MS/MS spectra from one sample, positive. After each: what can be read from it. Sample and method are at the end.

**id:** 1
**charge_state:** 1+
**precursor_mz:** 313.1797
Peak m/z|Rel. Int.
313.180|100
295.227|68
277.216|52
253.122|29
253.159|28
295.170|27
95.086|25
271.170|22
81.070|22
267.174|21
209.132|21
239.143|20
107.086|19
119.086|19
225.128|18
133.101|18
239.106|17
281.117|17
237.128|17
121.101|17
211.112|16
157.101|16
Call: Precursor loses H2O to 295.170, C2H2O to 271.170, CH2O2 to 267.174, C2H4O2 to 253.159. Ion formula C20H25O3+; adduct and structure open. Elutes at 9.9 min.

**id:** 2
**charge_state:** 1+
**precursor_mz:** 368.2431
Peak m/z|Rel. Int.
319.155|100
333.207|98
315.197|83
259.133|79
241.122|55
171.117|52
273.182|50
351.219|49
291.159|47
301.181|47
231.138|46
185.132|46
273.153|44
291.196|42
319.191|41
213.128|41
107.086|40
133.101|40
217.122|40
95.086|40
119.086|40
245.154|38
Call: Precursor loses NH3 to 351.219, H2O + NH3 to 333.207. Likely formula C20H30O5 ([M+NH4]+, ion C20H34NO5+). Elutes at 9.8 min.

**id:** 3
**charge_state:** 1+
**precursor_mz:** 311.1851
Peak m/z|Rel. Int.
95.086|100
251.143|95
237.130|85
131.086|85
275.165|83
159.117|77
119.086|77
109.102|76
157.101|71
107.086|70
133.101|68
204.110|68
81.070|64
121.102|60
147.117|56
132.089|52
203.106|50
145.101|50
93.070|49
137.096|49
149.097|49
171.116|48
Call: Precursor loses 2 H2O to 275.165. Likely formula C17H26O5 ([M+H]+, ion C17H27O5+). Elutes at 9.8 min.

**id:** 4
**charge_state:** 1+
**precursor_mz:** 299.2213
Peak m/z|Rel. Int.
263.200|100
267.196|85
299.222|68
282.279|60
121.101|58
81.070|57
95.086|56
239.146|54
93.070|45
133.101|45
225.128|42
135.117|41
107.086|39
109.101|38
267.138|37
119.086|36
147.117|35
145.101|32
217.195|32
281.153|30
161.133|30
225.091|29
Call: Precursor loses CH4O to 267.196, 2 H2O to 263.200. Ion formula C17H31O4+; adduct and structure open. This scan alone may not settle the call. Elutes at 10.0 min.

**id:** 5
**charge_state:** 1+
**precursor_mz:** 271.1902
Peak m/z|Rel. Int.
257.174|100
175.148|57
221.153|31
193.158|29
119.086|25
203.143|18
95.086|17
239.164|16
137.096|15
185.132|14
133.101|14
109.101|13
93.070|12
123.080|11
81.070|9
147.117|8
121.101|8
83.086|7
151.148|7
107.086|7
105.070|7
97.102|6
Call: Precursor loses CH4O to 239.164. Ion formula C15H27O4+; adduct and structure open. Elutes at 10.0 min.

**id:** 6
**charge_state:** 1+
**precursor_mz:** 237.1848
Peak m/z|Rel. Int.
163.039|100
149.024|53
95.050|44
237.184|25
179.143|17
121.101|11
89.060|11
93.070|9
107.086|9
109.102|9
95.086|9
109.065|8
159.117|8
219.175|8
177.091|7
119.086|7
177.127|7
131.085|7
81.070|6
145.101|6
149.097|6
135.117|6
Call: Likely formula C15H24O2 ([M+H]+, ion C15H25O2+). Some main peaks are unassigned, so the spectrum may be mixed. Elutes at 9.9 min.

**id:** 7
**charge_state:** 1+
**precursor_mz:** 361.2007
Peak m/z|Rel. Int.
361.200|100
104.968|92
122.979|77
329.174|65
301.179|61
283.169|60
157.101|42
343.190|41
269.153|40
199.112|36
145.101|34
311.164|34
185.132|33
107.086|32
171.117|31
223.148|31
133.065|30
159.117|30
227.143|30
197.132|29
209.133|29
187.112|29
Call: Ion formula C21H29O5+; adduct and structure open. Elutes at 10.0 min.

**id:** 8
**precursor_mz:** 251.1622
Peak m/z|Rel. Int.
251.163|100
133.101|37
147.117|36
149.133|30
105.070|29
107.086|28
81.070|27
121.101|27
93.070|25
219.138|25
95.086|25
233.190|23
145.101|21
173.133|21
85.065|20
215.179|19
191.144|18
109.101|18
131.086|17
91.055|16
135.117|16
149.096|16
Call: Precursor loses CH4O to 219.138. Likely formula C13H24O3 ([M+Na]+, ion C13H24NaO3+). Another ion of the same compound would help confirm this. Elutes at 10.0 min.

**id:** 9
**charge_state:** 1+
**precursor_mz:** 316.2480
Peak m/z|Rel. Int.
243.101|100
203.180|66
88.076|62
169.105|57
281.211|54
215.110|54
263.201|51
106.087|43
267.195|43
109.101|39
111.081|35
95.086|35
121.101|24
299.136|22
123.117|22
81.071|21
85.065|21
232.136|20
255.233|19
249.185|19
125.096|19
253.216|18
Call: Precursor loses H2O + NH3 to 281.211. Ion formula C17H34NO4+; adduct and structure open. Elutes at 9.9 min.

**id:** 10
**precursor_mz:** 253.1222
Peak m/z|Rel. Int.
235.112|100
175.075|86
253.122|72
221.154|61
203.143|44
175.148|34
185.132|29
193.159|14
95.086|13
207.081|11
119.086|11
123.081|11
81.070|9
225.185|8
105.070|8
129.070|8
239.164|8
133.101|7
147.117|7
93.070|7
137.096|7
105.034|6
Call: Precursor loses H2O to 235.112, C2H6O to 207.081, C6H6 to 175.075. Ion formula C17H17O2+; adduct and structure open. This scan alone may not settle the call. Elutes at 9.8 min.

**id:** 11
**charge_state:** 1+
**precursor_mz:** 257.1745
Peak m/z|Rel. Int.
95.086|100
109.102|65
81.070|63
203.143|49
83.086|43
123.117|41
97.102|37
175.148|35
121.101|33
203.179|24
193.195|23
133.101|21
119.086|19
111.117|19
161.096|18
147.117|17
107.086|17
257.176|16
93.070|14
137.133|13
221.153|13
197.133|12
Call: Precursor loses 2 H2O to 221.153, 3 H2O to 203.143, C6H10O4 to 111.117. Likely formula C14H24O4 ([M+H]+, ion C14H25O4+). Elutes at 10.0 min.

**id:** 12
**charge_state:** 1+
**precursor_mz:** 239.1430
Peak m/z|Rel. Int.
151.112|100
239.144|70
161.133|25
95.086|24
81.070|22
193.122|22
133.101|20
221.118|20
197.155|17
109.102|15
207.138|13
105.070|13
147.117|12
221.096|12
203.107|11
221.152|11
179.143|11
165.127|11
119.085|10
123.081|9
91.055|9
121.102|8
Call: Best ion formula, uncertain: C17H19O+. Elutes at 9.9 min.

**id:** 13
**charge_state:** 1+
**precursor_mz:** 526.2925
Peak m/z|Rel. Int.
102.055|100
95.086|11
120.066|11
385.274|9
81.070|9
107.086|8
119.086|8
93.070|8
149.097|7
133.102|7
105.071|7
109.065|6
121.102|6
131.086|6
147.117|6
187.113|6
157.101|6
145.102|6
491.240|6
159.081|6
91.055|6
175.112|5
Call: Tentatively the lipid LPE 22:6 (C27H44NO7P, [M+H]+). Elutes at 10.0 min.

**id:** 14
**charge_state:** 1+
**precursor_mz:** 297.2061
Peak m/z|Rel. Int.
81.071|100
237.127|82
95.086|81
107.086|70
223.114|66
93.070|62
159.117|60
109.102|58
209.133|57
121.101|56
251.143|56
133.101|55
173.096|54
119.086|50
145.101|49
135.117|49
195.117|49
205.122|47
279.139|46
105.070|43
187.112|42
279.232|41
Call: Best ion formula, uncertain: C17H29O4+. Elutes at 9.8 min.

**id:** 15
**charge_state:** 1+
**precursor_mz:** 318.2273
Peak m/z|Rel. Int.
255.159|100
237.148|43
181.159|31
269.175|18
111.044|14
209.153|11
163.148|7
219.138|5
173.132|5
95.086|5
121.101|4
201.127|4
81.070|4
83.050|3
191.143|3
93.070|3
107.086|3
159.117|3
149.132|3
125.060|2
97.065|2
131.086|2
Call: Likely formula C16H28O5 ([M+NH4]+, ion C16H32NO5+). Elutes at 10.0 min.

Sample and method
Source given for the study: environmental samples
Mass spectrometer: Q Exactive
Preparation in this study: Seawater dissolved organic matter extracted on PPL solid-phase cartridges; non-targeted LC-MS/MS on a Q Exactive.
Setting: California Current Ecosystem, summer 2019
Extract: PPL solid-phase extraction
Material: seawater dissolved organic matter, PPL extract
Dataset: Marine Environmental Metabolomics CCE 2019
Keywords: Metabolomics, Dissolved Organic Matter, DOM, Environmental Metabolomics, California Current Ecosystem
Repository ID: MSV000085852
